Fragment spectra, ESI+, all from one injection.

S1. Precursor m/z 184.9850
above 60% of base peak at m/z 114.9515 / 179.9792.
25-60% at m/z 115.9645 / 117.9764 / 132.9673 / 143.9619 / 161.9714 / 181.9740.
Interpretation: Likely inorganic or metal-containing ion. Confidence 0.80. Observed at 9.7 min.

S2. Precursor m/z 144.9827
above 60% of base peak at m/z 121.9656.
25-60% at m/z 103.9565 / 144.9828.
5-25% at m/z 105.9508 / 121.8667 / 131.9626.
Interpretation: Best ion formula, uncertain: C5H2N2NaS+. This scan alone may not settle the call. Much of the strong signal is not assigned to this ion. Observed at 9.7 min.

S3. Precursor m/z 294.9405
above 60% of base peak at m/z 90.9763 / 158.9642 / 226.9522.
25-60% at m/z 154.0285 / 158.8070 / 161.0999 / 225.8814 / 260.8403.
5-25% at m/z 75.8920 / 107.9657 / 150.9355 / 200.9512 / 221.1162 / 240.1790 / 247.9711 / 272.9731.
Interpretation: Likely inorganic or metal-containing ion. This scan alone may not settle the call. Confidence 0.78. Observed at 9.7 min.

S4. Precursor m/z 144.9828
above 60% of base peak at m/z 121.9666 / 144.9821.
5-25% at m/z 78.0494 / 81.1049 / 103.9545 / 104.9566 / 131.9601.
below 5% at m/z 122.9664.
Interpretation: Likely inorganic or metal-containing ion. Confidence 0.80. Observed at 9.8 min.

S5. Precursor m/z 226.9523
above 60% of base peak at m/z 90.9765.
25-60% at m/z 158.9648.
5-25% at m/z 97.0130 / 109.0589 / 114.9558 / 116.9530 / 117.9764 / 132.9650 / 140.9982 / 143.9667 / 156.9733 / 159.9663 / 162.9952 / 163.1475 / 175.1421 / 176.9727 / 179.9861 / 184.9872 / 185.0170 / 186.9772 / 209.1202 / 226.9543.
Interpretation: Likely inorganic or metal-containing ion. Confidence 0.80. Observed at 9.9 min.

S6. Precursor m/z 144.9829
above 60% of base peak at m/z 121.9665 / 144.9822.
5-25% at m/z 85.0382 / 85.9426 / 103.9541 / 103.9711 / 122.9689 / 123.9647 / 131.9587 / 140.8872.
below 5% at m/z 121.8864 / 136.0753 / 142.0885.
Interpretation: Best ion formula, uncertain: C5H2N2NaS+. This scan alone may not settle the call. Much of the strong signal is not assigned to this ion. Observed at 9.9 min.

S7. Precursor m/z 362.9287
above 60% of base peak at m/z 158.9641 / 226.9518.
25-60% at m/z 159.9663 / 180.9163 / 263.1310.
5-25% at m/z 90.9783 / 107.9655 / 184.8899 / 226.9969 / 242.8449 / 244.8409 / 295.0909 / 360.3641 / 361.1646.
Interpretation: Likely inorganic or metal-containing ion. This scan alone may not settle the call. Confidence 0.78. Observed at 9.9 min.

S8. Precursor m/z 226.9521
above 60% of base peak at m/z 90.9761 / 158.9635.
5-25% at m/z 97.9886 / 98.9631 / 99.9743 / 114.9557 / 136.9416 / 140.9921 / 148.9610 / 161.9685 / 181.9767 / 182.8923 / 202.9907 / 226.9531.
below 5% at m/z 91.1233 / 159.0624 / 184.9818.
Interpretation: Likely inorganic or metal-containing ion. Confidence 0.80. Observed at 9.9 min.

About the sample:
Organism: Homo sapiens
Instrument: maXis
Sample: treatment: common beauty products applied; clinical group: healthy; time: week 6.5; method: C18 positive ESI, maXis Q-TOF; material: skin swab, Foot
Study: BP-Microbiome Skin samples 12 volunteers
